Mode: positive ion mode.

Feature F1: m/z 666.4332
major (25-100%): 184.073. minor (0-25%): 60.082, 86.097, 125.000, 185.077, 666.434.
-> Tentatively the lipid PC 25:1;O2 (C33H64NO10P, [M+H]+). Observed at 103 s.
Assigned peaks: 666.434 C33H65NO10P+ (precursor); 125.000 C2H6O4P+; 86.097 C5H12N+

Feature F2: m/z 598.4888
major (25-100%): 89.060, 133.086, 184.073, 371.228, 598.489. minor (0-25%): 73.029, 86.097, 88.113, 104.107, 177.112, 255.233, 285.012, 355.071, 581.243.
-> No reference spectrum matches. Formula: undetermined. Fragments with one fitting formula: 104.107 C5H14NO+, 89.060 C4H9O2+, 88.113 C5H14N+, 86.097 C5H12N+, 73.029 C3H5O2+. Observed at 103 s.

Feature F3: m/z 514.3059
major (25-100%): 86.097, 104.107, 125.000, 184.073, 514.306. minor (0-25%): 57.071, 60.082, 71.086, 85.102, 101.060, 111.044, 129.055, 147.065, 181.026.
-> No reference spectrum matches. Formula: undetermined. Fragments with one fitting formula: 104.107 C5H14NO+, 86.097 C5H12N+, 85.102 C6H13+, 71.086 C5H11+, 60.082 C3H10N+, 57.071 C4H9+. Observed at 105 s.

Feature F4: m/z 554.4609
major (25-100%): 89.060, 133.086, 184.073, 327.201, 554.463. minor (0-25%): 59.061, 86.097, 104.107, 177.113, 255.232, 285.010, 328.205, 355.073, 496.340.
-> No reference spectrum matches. Formula: undetermined. Fragments with one fitting formula: 104.107 C5H14NO+, 89.060 C4H9O2+, 86.097 C5H12N+, 59.061 C2H7N2+. Observed at 105 s.

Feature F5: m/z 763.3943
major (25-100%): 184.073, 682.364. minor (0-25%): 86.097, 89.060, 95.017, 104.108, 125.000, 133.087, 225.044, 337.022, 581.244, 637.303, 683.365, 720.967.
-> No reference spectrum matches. Formula: undetermined. Fragments with one fitting formula: 104.108 C5H14NO+, 89.060 C4H9O2+, 86.097 C5H12N+. Observed at 107 s.

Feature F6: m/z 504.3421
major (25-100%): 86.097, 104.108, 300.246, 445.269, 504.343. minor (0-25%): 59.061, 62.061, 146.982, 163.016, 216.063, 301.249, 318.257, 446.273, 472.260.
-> Tentatively the lipid LPC O-16:0 (C24H52NO6P, [M+Na]+). Observed at 108 s.
Assigned peaks: 504.343 C24H52NNaO6P+ (precursor); 445.269 C21H43NaO6P+; 146.982 C2H5NaO4P+; 104.108 C5H14NO+; 86.097 C5H12N+; 62.061 C2H8NO+

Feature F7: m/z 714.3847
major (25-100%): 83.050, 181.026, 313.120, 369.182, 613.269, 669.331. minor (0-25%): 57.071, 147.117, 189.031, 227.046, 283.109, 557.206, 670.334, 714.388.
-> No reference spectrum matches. Formula: undetermined. Losses from the precursor: C2H7N to 669.331. Fragments with one fitting formula: 147.117 C11H15+, 57.071 C4H9+. Observed at 109 s.

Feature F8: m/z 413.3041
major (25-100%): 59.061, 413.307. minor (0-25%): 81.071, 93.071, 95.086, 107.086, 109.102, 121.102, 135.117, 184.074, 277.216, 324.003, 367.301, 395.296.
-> Likely formula C27H40O3 ([M+H]+, ion C27H41O3+). Class: Steroids and steroid derivatives. Observed at 109 s.
Assigned peaks: 413.307 C27H41O3+ (precursor); 395.296 C27H39O2+; 367.301 C26H39O+; 277.216 C18H29O2+; 135.117 C10H15+; 121.102 C9H13+; 109.102 C8H13+; 107.086 C8H11+; 95.086 C7H11+; 93.071 C7H9+; 81.071 C6H9+
Possible structures for C27H40O3 [M+H]+ (probability): CC(CCCC(C)C1CCC2C3C=CC4=CC(=O)CCC4(C)C3CCC12C)C(=O)O (in silico), p=0.15; COC(=O)CCCCC(C)C1CCC2C3C=CC4=CC(=O)CCC4(C)C3CCC12C, p=0.04; not listed, p=0.81

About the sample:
Sample origin: Homo sapiens
Preparation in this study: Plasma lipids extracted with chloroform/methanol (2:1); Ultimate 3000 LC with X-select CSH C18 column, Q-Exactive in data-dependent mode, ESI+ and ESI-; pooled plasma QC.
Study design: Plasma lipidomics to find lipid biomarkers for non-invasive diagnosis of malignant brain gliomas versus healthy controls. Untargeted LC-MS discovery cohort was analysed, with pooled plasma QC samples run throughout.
Extract: chloroform/methanol (2:1)
Material: plasma
Title: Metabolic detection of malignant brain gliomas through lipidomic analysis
Keywords: Malignant brain gliomas, Lipidomics
